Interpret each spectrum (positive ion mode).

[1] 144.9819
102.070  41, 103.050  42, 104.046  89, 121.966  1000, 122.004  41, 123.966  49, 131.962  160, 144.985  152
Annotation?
Best ion formula, uncertain: C5H2N2NaS+. This scan alone may not settle the call. Some main peaks are unassigned, so the spectrum may be mixed. Retention time: 8.2 min.

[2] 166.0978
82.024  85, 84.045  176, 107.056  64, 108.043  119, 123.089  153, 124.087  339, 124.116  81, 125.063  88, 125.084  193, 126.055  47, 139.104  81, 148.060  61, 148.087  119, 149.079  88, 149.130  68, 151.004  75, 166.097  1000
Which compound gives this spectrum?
Losses from the precursor: H2O to 148.087, C2H2O to 124.087. Likely formula C8H11N3O ([M+H]+, ion C8H12N3O+). This scan alone may not settle the call. (p = 0.83). Retention time: 9.1 min.
Structure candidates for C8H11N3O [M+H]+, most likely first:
- N-(2,5-dimethylpyrimidin-4-yl)acetamide, CC(=O)Nc1nc(C)ncc1C (in silico) (8%)
- CC(=O)Nc1cnc(C)nc1C (in silico) (4%)
- CC(=O)Nc1nc(C)cnc1C (in silico) (3%)
- not listed (85%)

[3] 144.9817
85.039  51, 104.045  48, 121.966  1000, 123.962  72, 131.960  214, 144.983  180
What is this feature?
Reads as inorganic or metal-containing ion. (p = 0.80). Retention time: 8.8 min.

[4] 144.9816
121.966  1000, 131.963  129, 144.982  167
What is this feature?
Reads as inorganic or metal-containing ion. (p = 0.80). Retention time: 8.7 min.

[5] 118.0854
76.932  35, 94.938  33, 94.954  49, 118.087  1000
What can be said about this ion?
Best ion formula, uncertain: C5H12NO2+. This scan alone may not settle the call. Retention time: 8.5 min.

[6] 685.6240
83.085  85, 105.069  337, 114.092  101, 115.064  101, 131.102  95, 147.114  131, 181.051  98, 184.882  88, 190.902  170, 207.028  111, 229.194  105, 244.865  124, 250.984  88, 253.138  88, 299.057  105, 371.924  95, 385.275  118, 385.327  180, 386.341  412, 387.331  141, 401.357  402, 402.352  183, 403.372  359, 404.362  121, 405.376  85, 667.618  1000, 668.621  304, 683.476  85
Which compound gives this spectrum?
Fragments: 386.341 C26H44NO+, 229.194 C17H25+, 114.092 C6H12NO+, 105.069 C8H9+, 83.085 C6H11+. Best ion formula, uncertain: C44H81N2O3+. Retention time: 8.4 min.

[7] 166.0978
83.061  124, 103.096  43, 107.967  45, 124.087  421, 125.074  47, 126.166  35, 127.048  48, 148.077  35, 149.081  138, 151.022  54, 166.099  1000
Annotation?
Losses from the precursor: C2H2O to 124.087. By mass alone: 83.061 C4H7N2+. Retention time: 9.0 min.

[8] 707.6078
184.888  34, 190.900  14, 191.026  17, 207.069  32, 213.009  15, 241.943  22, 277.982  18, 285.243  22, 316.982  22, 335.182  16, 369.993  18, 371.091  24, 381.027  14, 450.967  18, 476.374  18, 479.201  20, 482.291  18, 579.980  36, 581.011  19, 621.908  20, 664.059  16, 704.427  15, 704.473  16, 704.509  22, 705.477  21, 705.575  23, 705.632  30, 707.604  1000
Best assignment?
Composition C44H80N2NaO3+; not identified further. Another ion of the same compound would help confirm this. Retention time: 9.0 min.

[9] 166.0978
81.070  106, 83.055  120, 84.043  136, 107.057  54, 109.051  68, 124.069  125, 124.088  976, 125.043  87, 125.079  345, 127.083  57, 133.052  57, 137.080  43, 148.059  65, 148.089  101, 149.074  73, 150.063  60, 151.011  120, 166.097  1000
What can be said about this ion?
Losses from the precursor: C2H2O to 124.088. Composition C8H12N3O+; not identified further. This scan alone may not settle the call. Retention time: 9.2 min.

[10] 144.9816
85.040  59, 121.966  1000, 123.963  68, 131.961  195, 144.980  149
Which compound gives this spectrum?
Reads as inorganic or metal-containing ion. (p = 0.80). Retention time: 8.7 min.

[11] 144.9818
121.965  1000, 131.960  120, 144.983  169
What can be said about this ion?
Reads as inorganic or metal-containing ion. (p = 0.80). Retention time: 8.7 min.

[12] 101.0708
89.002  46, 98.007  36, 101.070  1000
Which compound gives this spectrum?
Best ion formula, uncertain: C4H9N2O+. This scan alone may not settle the call. Retention time: 8.8 min.

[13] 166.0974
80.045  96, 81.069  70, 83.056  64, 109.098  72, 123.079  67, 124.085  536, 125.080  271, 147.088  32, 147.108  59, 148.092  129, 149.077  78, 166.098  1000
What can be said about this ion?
Losses from the precursor: C2H2O to 124.085. Best ion formula, uncertain: C8H12N3O+. This scan alone may not settle the call. Retention time: 9.2 min.

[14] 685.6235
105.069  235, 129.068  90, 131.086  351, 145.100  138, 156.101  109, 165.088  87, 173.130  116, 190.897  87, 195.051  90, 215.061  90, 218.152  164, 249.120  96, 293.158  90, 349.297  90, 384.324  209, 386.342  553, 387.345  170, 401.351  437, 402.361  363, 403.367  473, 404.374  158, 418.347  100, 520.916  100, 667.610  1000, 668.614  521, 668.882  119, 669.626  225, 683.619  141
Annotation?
Losses from the precursor: H2O to 667.610. Fragment formulas: 667.610 C44H79N2O2+, 403.367 C26H47N2O+, 386.342 C26H44NO+. Likely formula C44H77NO3 ([M+NH4]+, ion C44H81N2O3+). (p = 0.75). Retention time: 9.1 min.

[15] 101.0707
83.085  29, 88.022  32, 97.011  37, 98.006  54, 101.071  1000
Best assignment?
Best ion formula, uncertain: C4H9N2O+. This scan alone may not settle the call. Retention time: 8.8 min.

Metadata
Instrument: maXis
Run type: blank
Method: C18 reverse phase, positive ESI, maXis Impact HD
Project: HMP cultures full set
